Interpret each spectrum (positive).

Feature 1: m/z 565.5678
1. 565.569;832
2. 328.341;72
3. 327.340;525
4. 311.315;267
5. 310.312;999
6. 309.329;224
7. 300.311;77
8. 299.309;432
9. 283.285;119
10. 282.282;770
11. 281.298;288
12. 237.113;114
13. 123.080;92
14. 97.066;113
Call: Ion formula probably C36H73N2O2+. This scan alone may not settle the call. Observed at 592 s.

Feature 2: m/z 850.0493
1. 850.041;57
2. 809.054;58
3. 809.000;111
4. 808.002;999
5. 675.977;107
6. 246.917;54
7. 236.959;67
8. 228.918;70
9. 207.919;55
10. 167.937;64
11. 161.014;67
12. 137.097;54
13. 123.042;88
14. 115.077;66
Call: Precursor loses C3H6 to 808.002. Low-mass fragments fit 137.097 C9H13O+. No confident formula. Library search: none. Observed at 584 s.

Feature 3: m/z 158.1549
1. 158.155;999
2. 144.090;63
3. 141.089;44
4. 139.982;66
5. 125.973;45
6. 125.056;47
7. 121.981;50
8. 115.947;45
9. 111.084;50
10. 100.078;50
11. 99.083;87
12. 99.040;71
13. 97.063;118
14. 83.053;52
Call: Ion formula probably C9H20NO+. This scan alone may not settle the call. Observed at 582 s.

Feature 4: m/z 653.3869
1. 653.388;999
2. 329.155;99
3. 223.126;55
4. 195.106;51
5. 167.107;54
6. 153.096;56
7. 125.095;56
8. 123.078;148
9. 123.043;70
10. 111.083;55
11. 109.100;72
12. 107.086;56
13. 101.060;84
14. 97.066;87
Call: Low-mass fragments fit 107.086 C8H11+, 101.060 C5H9O2+, 97.066 C6H9O+. No confident formula. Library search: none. Observed at 583 s.

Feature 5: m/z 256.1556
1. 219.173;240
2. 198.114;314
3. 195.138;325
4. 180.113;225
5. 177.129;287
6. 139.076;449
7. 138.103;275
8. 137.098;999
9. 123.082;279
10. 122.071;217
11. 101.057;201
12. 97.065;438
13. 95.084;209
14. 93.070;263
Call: Low-mass fragments fit 122.071 C6H8N3+, 97.065 C6H9O+, 93.070 C7H9+. No confident formula. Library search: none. Observed at 590 s.

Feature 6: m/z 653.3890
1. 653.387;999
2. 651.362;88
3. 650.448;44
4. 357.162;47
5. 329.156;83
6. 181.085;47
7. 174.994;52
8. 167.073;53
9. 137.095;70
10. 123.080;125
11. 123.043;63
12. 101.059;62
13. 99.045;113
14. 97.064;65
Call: Low-mass fragments fit 99.045 C5H7O2+. No confident formula. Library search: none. Observed at 583 s.

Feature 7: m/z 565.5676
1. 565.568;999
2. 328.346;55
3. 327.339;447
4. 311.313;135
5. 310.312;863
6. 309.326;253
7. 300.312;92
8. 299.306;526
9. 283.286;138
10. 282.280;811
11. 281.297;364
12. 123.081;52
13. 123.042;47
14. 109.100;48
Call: [M+H]+ of C36H72N2O2; probably N-[2-(hexadecanoylamino)ethyl]octadecanamide, CCCCCCCCCCCCCCCCCC(=O)NCCNC(=O)CCCCCCCCCCCCCCC or a near isomer. Observed at 593 s.
Peaks:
- m/z 123.081 C8H11O+
- m/z 281.297 C18H37N2+
- m/z 282.280 C18H36NO+
- m/z 299.306 C18H39N2O+
- m/z 309.326 C20H41N2+
- m/z 310.312 C20H40NO+
- m/z 327.339 C20H43N2O+
- m/z 565.568 C36H73N2O2+ (precursor)
Possible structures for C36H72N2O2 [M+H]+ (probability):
- 0.72 N-[2-(hexadecanoylamino)ethyl]octadecanamide, CCCCCCCCCCCCCCCCCC(=O)NCCNC(=O)CCCCCCCCCCCCCCC
- 0.28 not listed

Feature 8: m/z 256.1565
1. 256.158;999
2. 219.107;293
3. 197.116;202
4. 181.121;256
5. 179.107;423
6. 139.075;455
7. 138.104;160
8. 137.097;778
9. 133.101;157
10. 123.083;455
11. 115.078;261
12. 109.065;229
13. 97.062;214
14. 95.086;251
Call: Low-mass fragments fit 137.097 C9H13O+, 133.101 C10H13+, 109.065 C7H9O+, 95.086 C7H11+. No confident formula. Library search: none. Observed at 587 s.

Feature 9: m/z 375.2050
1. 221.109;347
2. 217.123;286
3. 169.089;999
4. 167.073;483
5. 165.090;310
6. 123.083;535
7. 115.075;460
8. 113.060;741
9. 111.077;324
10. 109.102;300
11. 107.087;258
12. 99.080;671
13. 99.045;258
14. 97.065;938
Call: Low-mass fragments fit 109.102 C8H13+, 99.045 C5H7O2+. No confident formula. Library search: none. Observed at 591 s.

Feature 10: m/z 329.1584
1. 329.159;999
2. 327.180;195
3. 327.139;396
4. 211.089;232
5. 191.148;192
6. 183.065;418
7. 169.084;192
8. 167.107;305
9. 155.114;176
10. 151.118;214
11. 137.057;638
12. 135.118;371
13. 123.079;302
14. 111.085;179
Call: Ion formula probably C14H26NaO7+. This ion alone may not settle the call. Observed at 583 s.

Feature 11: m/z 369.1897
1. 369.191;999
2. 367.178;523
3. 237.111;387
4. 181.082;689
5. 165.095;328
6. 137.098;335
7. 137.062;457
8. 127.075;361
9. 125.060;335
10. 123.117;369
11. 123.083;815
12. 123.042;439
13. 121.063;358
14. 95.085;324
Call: Ion formula probably C19H29O7+. This spectrum alone may not be enough to confirm it. Observed at 586 s.

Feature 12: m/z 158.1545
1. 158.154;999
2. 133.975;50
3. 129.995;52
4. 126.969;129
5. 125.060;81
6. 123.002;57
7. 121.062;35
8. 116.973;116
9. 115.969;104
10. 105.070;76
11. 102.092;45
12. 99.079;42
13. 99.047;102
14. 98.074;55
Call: Ion formula probably C9H20NO+. This scan alone may not settle the call. Observed at 584 s.

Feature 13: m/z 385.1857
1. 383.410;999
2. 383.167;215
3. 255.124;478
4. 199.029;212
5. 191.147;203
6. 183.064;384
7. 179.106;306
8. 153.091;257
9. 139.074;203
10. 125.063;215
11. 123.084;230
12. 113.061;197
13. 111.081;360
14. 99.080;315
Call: Ion formula probably C19H29O8+. Some main peaks are unassigned, so the spectrum may be mixed. Observed at 588 s.

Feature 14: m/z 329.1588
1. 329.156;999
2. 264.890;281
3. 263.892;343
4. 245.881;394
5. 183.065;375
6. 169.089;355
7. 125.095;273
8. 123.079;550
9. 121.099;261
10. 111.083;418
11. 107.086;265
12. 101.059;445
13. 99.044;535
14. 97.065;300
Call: Ion formula probably C14H26NaO7+. This ion alone may not settle the call. Some main peaks are unassigned, so the spectrum may be mixed. Observed at 588 s.

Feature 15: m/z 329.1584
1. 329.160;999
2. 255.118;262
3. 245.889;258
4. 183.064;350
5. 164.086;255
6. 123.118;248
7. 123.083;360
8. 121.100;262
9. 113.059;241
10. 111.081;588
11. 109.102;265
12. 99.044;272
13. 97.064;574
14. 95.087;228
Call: Low-mass fragments fit 109.102 C8H13+. No confident formula. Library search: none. Observed at 585 s.

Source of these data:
Organism: Eggerthella lenta
Instrument: maXis
Preparation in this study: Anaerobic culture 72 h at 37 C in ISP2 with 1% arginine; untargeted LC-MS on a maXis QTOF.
Strain: 326I6NA
Medium: ISP2 with 1% arginine
Setting: anaerobic, 37 C
Time: 72 h
Method: maXis
Study: UCSF E lenta cultures of 30 isolates
Tags: culture
MassIVE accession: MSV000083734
